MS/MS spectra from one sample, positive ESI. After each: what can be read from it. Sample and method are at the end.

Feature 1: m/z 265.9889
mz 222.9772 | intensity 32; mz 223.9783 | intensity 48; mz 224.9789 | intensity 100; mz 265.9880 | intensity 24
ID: Likely inorganic or metal-containing ion. (p = 0.80). Retention 5260 s.

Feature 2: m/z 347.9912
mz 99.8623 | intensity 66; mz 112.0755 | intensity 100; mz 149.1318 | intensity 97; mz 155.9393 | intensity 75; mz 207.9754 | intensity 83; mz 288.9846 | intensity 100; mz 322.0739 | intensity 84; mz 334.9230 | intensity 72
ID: Likely inorganic or metal-containing ion. (p = 0.65). Retention 5173 s.

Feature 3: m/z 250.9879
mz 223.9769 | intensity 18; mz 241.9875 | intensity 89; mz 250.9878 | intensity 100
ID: Likely inorganic or metal-containing ion. A better scan would help confirm this. (p = 0.78). Retention 5253 s.

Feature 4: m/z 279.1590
mz 104.0852 | intensity 9; mz 149.0232 | intensity 100 | annotation C8H5O3+ (C8H18O lost); mz 214.9687 | intensity 10
ID: Ion C16H23O4+, likely [M+H]+ of C16H22O4; structure open. Class: Benzene and substituted derivatives. (p = 0.80). Retention 5243 s.
Ranked candidates for C16H22O4 [M+H]+: 30% Diisobutyl phthalate, CC(C)COC(=O)c1ccccc1C(=O)OCC(C)C; 7% Octyl hydrogen phthalate, CCCCCCCCOC(=O)c1ccccc1C(=O)O; 7% Dibutyl phthalate, CCCCOC(=O)c1ccccc1C(=O)OCCCC; 3% 2-Methyl butyl propyl phthalate, CCCOC(=O)c1ccccc1C(=O)OCC(C)CC; 53% none of these

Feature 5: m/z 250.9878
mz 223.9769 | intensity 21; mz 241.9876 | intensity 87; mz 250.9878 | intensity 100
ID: Likely inorganic or metal-containing ion. (p = 0.80). Retention 5189 s.

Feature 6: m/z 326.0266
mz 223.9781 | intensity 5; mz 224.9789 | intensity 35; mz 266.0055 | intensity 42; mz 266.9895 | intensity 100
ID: Precursor loses C2H4O2 to 266.0055. Candidate ion formulas, none certain: C14H7F3NO5+ (89% of fragment height). Retention 5178 s.

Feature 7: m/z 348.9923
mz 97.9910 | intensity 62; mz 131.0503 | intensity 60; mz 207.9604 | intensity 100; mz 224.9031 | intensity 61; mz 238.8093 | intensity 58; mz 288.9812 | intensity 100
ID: Likely inorganic or metal-containing ion. (p = 0.65). Retention 5236 s.

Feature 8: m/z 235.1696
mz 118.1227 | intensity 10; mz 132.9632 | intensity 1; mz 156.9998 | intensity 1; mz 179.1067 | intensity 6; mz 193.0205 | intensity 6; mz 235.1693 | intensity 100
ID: Precursor loses C4H8 to 179.1067. Retention 5201 s.

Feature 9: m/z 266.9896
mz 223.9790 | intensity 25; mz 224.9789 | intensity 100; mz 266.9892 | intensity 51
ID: Likely inorganic or metal-containing ion. (p = 0.80). Retention 5231 s.

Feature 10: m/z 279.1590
mz 109.1000 | intensity 9; mz 121.1408 | intensity 8; mz 149.0231 | intensity 100 | annotation C8H5O3+ (C8H18O lost); mz 245.2109 | intensity 9
ID: Ion C16H23O4+, likely [M+H]+ of C16H22O4; structure open. Class: Benzene and substituted derivatives. (p = 0.89). Retention 5180 s.
Ranked candidates for C16H22O4 [M+H]+: 30% Dibutyl phthalate, CCCCOC(=O)c1ccccc1C(=O)OCCCC; 7% Diisobutyl phthalate, CC(C)COC(=O)c1ccccc1C(=O)OCC(C)C; 6% Octyl hydrogen phthalate, CCCCCCCCOC(=O)c1ccccc1C(=O)O; 57% none of these

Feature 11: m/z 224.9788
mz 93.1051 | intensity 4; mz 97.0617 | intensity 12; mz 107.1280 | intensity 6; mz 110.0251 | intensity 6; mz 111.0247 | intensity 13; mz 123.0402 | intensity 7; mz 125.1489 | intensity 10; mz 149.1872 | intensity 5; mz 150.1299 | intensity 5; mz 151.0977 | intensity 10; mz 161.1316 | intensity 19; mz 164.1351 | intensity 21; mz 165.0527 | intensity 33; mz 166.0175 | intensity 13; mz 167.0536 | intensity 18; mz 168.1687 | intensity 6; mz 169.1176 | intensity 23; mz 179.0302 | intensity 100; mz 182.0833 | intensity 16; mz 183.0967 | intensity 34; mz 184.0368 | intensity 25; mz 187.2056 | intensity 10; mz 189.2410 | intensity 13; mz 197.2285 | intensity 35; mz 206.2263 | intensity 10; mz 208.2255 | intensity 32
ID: Unassigned. Retention 5209 s.

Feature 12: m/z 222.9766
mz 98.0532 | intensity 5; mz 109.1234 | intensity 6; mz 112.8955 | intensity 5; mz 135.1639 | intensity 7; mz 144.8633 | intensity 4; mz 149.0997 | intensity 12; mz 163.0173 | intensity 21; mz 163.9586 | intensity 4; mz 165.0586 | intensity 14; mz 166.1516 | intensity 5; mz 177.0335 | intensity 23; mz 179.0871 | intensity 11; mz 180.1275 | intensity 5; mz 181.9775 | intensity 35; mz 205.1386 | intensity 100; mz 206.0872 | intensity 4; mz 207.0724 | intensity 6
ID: Likely inorganic or metal-containing ion. A better scan would help confirm this. (p = 0.78). Retention 5248 s.

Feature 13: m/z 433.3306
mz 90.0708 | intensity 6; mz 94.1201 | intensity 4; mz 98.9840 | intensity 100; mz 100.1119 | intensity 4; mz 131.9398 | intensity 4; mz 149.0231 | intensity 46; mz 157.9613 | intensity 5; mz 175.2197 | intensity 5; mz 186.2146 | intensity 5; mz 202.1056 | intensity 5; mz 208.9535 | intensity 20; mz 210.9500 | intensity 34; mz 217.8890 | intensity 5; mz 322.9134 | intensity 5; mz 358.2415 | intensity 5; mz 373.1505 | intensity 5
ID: Ion formula probably C27H45O4+. A better scan would help confirm this. Much of the strong signal is not assigned to this ion. Retention 5220 s.

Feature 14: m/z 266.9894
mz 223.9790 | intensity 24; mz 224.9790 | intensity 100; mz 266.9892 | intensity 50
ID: Likely inorganic or metal-containing ion. (p = 0.80). Retention 5168 s.

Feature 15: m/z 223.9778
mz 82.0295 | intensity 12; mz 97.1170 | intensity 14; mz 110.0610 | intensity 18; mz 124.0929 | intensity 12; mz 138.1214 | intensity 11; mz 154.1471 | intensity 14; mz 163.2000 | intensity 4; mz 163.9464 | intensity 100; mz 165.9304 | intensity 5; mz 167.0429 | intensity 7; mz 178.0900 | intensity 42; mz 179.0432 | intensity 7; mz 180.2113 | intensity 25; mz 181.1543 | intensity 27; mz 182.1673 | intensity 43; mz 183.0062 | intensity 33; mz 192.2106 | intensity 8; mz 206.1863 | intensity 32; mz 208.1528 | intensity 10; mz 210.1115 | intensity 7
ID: Likely inorganic or metal-containing ion. A better scan would help confirm this. (p = 0.78). Retention 5239 s.

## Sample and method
Source: Homo sapiens
Acquired on: LTQ Orbitrap Velos
Material: primary lung fibroblasts
Time: 48 h
Method: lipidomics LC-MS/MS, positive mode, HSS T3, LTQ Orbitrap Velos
Treatment: mock infection (no virus)
Title: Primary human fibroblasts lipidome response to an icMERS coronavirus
